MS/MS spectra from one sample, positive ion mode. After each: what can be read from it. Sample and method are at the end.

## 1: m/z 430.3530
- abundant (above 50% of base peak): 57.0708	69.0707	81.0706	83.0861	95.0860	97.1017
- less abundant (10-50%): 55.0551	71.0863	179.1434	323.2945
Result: Likely formula C24H44O5 ([M+NH4]+, ion C24H48NO5+). Energy setting: 27.5.
Annotated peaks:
323.2945 C21H39O2+
179.1434 C12H19O+
97.1017 C7H13+
95.0860 C7H11+
83.0861 C6H11+
81.0706 C6H9+
71.0863 C5H11+
69.0707 C5H9+
57.0708 C4H9+
55.0551 C4H7+

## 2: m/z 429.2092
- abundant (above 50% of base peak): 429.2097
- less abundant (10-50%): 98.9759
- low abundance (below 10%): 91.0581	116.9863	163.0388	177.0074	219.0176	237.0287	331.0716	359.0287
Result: Unknown. Energy setting: 27.5.

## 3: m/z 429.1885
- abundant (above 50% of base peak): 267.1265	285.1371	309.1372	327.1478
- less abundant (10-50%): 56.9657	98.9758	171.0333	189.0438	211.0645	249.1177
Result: No annotation. Energy setting: 27.5.

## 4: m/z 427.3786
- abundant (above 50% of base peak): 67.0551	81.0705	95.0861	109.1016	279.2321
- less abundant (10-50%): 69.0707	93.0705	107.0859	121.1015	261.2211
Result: Ion formula probably C26H51O4+. This spectrum alone may not be enough to confirm it. Energy setting: 27.5.
Annotated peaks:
121.1015 C9H13+
109.1016 C8H13+
107.0859 C8H11+
95.0861 C7H11+
93.0705 C7H9+
81.0705 C6H9+
69.0707 C5H9+
67.0551 C5H7+
Ranked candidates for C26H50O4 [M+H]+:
bis (2ethylhexyl) sebacate, CCCCC(CC)COC(=O)CCCCCCCCC(=O)OCC(CC)CCCC, p=0.06
Dioctyl sebacate, CCCCCCCCOC(=O)CCCCCCCCC(=O)OCCCCCCCC, p=0.04
none of these, p=0.90

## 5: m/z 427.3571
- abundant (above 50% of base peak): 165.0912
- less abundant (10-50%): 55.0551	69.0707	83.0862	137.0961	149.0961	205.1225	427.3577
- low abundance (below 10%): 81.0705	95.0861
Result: Likely formula C29H46O2 ([M+H]+, ion C29H47O2+). Energy setting: 27.5.
Annotated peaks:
427.3577 C29H47O2+ precursor
205.1225 C13H17O2+
165.0912 C10H13O2+
149.0961 C10H13O+
137.0961 C9H13O+
95.0861 C7H11+
83.0862 C6H11+
81.0705 C6H9+
69.0707 C5H9+
55.0551 C4H7+
Ranked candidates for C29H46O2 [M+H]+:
CC(C)=CCCC(C)=CCCC(C)CCCC1(C)CCc2c(C)c(O)c(C)c(C)c2O1, p=0.49
none of these, p=0.51

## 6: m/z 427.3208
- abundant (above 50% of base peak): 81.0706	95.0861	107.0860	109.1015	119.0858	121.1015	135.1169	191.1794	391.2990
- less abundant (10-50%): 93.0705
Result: By mass alone: 135.1169 C10H15+, 121.1015 C9H13+, 119.0858 C9H11+, 109.1015 C8H13+, 107.0860 C8H11+, 95.0861 C7H11+, 93.0705 C7H9+. Energy setting: 27.5.

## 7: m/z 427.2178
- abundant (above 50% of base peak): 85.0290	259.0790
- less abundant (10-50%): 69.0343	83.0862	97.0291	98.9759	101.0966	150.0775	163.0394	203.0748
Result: By mass alone: 150.0775 C6H8N5+, 101.0966 C6H13O+, 97.0291 C5H5O2+, 85.0290 C4H5O2+. Energy setting: 27.5.

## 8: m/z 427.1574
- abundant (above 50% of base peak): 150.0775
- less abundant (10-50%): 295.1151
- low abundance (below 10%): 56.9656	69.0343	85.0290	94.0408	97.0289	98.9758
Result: [M+H]+ of C16H22N6O8; best candidate, uncertain: CC(O)C(NC(=O)N(C)c1ncnc2c1ncn2C1OC(CO)C(O)C1O)C(=O)O. Energy setting: 27.5.
Annotated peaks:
295.1151 C11H15N6O4+
150.0775 C6H8N5+
Ranked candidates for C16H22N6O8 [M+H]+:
CC(O)C(NC(=O)N(C)c1ncnc2c1ncn2C1OC(CO)C(O)C1O)C(=O)O, p=0.51
none of these, p=0.49

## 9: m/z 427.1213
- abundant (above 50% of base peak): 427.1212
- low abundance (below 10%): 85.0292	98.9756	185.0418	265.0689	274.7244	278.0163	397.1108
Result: Ion formula probably C17H24NaO11+. Energy setting: 27.5.
Annotated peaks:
427.1212 C17H24NaO11+ precursor
397.1108 C16H22NaO10+ (CH2O lost)
265.0689 C11H14NaO6+
185.0418 C6H10NaO5+
85.0292 C4H5O2+
Ranked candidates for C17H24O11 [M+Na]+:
Kingiside, COC(=O)C1=COC(OC2OC(CO)C(O)C(O)C2O)C2C(C)OC(=O)CC12, p=0.05
Feretoside, COC(=O)C1=COC(OC2OC(CO)C(O)C(O)C2O)C2C(CO)=CC(O)C12, p=0.04
COC(=O)C1=COC(OC2OC(CO)C(O)C(O)C2O)C(C2CO2)C1CC=O, p=0.04
none of these, p=0.87

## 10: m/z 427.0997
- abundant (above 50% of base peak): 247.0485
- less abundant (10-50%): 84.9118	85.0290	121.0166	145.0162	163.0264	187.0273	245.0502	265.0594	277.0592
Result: By mass alone: 85.0290 C4H5O2+. Energy setting: 27.5.

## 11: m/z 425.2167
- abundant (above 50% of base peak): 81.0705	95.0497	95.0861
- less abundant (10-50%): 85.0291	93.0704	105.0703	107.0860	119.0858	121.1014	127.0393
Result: Likely formula C22H32O8 ([M+H]+, ion C22H33O8+). Energy setting: 27.5.
Annotated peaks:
127.0393 C6H7O3+
121.1014 C9H13+
119.0858 C9H11+
107.0860 C8H11+
105.0703 C8H9+
95.0861 C7H11+
95.0497 C6H7O+
93.0704 C7H9+
85.0291 C4H5O2+
81.0705 C6H9+

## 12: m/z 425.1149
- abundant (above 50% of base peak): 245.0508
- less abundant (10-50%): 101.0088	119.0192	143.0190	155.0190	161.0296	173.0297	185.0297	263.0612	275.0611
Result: Precursor loses C6H12O6 to 245.0508, C12H20O10 to 101.0088. Energy setting: 27.5.

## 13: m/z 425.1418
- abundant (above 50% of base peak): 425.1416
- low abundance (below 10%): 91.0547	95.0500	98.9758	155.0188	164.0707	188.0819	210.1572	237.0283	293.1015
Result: By mass alone: 91.0547 C7H7+. Energy setting: 27.5.

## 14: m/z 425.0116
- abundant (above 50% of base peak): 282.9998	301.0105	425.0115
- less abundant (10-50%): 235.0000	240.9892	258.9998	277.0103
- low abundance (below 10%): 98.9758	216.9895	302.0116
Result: Likely metal adduct ion. Energy setting: 27.5.

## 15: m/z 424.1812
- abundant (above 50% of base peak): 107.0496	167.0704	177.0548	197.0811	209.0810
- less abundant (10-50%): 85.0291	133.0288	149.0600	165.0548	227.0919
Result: Tentatively COc1cc(C(O)C(CO)OC2OC(CO)C(O)C(O)C2O)cc(OC)c1O or a related isomer (C17H26O11, [M+NH4]+). Energy setting: 27.5.
Annotated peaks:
227.0919 C11H15O5+
209.0810 C11H13O4+
197.0811 C10H13O4+
177.0548 C10H9O3+
167.0704 C9H11O3+
165.0548 C9H9O3+
149.0600 C9H9O2+
133.0288 C8H5O2+
107.0496 C7H7O+
85.0291 C4H5O2+

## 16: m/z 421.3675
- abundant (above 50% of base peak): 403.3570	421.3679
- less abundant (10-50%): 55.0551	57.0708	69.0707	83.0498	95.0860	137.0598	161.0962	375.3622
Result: Likely formula C27H48O3 ([M+H]+, ion C27H49O3+). Energy setting: 27.5.
Annotated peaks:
421.3679 C27H49O3+ precursor
403.3570 C27H47O2+ (H2O lost)
375.3622 C26H47O+ (CH2O2 lost)
161.0962 C11H13O+
137.0598 C8H9O2+
95.0860 C7H11+
83.0498 C5H7O+
69.0707 C5H9+
57.0708 C4H9+
55.0551 C4H7+

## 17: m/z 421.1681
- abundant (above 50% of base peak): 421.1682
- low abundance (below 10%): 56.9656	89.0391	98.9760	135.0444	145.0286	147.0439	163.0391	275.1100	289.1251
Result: Precursor loses C6H10O4 to 275.1100. By mass alone: 89.0391 C7H5+. Energy setting: 27.5.

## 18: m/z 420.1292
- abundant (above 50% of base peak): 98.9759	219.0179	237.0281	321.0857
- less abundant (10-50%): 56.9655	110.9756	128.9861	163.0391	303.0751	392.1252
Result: Unknown. Energy setting: 27.5.

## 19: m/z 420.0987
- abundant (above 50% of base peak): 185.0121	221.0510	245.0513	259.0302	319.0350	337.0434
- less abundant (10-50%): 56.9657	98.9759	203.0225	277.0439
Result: No annotation. Energy setting: 27.5.

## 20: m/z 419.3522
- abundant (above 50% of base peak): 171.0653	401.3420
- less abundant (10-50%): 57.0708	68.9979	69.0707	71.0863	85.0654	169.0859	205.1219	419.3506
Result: The ion is C27H47O3+. Energy setting: 27.5.
Annotated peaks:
419.3506 C27H47O3+ precursor
401.3420 C27H45O2+ (H2O lost)
205.1219 C13H17O2+
169.0859 C9H13O3+
85.0654 C5H9O+
71.0863 C5H11+
69.0707 C5H9+
68.9979 C3HO2+
57.0708 C4H9+

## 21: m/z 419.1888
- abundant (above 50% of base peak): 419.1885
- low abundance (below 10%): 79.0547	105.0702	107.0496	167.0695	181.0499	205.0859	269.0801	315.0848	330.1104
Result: By mass alone: 107.0496 C7H7O+, 105.0702 C8H9+, 79.0547 C6H7+. Energy setting: 27.5.

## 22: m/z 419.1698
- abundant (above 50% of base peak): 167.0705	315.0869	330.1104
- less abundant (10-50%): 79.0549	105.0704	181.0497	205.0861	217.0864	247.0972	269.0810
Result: Likely syringaresinol, COc1cc(C2OCC3C(c4cc(OC)c(O)c(OC)c4)OCC23)cc(OC)c1O or a close isomer (C22H26O8, [M+H]+). Energy setting: 27.5.
Annotated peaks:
330.1104 C18H18O6+•
315.0869 C17H15O6+
269.0810 C16H13O4+
247.0972 C14H15O4+
217.0864 C13H13O3+
205.0861 C12H13O3+
181.0497 C9H9O4+
167.0705 C9H11O3+
105.0704 C8H9+
79.0549 C6H7+
Ranked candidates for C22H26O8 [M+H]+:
syringaresinol, COc1cc(C2OCC3C(c4cc(OC)c(O)c(OC)c4)OCC23)cc(OC)c1O, p=0.47
none of these, p=0.53

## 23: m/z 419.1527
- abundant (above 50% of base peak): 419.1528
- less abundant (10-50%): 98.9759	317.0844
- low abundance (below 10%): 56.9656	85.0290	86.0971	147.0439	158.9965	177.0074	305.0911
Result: By mass alone: 86.0971 C5H12N+, 85.0290 C4H5O2+. Energy setting: 27.5.

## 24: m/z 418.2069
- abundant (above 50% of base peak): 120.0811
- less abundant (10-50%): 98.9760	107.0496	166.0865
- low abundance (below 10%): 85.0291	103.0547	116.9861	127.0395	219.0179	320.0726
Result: Tentative formulas, best first: C19H32NO9+ 0.49. By mass alone: 127.0395 C6H7O3+, 120.0811 C8H10N+, 107.0496 C7H7O+, 103.0547 C8H7+. Energy setting: 27.5.

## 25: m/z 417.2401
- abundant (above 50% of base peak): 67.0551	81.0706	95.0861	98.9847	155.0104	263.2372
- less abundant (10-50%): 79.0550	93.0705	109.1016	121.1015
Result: Ion formula probably C21H38O6P+. Energy setting: 27.5.
Annotated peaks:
263.2372 C18H31O+
155.0104 C3H8O5P+
121.1015 C9H13+
109.1016 C8H13+
98.9847 H4O4P+
95.0861 C7H11+
93.0705 C7H9+
81.0706 C6H9+
79.0550 C6H7+
67.0551 C5H7+
Ranked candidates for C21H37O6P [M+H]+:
CPA(18:2(9Z,12Z)/0:0), CCCCCC=CCC=CCCCCCCCC(=O)OCC1COP(=O)(O)O1, p=0.43
none of these, p=0.57

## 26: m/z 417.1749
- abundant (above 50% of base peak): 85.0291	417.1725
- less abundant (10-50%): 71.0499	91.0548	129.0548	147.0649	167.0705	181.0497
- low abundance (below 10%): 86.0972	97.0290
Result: By mass alone: 129.0548 C6H9O3+, 97.0290 C5H5O2+, 91.0548 C7H7+. Energy setting: 27.5.

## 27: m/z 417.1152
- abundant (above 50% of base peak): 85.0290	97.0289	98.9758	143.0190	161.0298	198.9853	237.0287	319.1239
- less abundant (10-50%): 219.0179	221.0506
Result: By mass alone: 97.0289 C5H5O2+, 85.0290 C4H5O2+. Energy setting: 27.5.

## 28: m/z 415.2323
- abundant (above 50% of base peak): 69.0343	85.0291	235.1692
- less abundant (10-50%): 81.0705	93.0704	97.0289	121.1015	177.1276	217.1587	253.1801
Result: Likely formula C21H34O8 ([M+H]+, ion C21H35O8+). Energy setting: 27.5.
Annotated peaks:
253.1801 C15H25O3+
235.1692 C15H23O2+
217.1587 C15H21O+
177.1276 C12H17O+
121.1015 C9H13+
97.0289 C5H5O2+
93.0704 C7H9+
85.0291 C4H5O2+
81.0705 C6H9+
69.0343 C4H5O+

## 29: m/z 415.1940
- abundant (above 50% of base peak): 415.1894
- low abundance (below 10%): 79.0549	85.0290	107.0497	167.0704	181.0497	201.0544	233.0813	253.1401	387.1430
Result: By mass alone: 107.0497 C7H7O+, 85.0290 C4H5O2+. Energy setting: 27.5.

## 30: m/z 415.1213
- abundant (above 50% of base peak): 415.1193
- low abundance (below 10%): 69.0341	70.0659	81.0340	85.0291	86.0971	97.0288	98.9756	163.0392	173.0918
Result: By mass alone: 97.0288 C5H5O2+, 81.0340 C5H5O+. Energy setting: 27.5.

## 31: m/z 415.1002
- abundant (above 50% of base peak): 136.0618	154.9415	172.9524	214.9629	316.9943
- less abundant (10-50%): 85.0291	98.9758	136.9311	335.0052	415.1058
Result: By mass alone: 136.0618 C5H6N5+, 85.0291 C4H5O2+. Energy setting: 27.5.

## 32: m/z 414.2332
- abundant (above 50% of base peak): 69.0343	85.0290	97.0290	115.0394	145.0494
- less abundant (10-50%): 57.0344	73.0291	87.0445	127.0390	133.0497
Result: Tentatively hexyl 6-O-pentopyranosylhexopyranoside, CCCCCCOC1OC(COC2OCC(O)C(O)C2O)C(O)C(O)C1O or a related isomer (C17H32O10, [M+NH4]+). Energy setting: 27.5.
Annotated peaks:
145.0494 C6H9O4+
133.0497 C5H9O4+
127.0390 C6H7O3+
115.0394 C5H7O3+
97.0290 C5H5O2+
87.0445 C4H7O2+
85.0290 C4H5O2+
73.0291 C3H5O2+
69.0343 C4H5O+
57.0344 C3H5O+
Ranked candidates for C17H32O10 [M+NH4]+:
hexyl 6-O-pentopyranosylhexopyranoside, CCCCCCOC1OC(COC2OCC(O)C(O)C2O)C(O)C(O)C1O, p=0.42
1-Hexanol arabinosylglucoside, CCCCCCOC1OC(COC2OC(CO)C(O)C2O)C(O)C(O)C1O, p=0.09
none of these, p=0.49

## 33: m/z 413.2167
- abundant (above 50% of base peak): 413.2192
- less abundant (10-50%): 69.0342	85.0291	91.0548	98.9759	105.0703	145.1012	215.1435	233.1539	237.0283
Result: Precursor loses C6H12O6 to 233.1539. By mass alone: 145.1012 C11H13+, 105.0703 C8H9+, 91.0548 C7H7+. Energy setting: 27.5.

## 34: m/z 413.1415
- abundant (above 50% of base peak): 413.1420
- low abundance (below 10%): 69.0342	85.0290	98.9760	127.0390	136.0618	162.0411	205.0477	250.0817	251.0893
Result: Precursor loses C6H10O5 to 251.0893. By mass alone: 162.0411 C6H4N5O+, 136.0618 C5H6N5+, 127.0390 C6H7O3+, 85.0290 C4H5O2+. Energy setting: 27.5.

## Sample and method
Organism listed for the study: Ilex latifolia
MS platform: Q Exactive
Study: Reference metabolome of Ilex latifolia, several tissues, redundant spectra removed
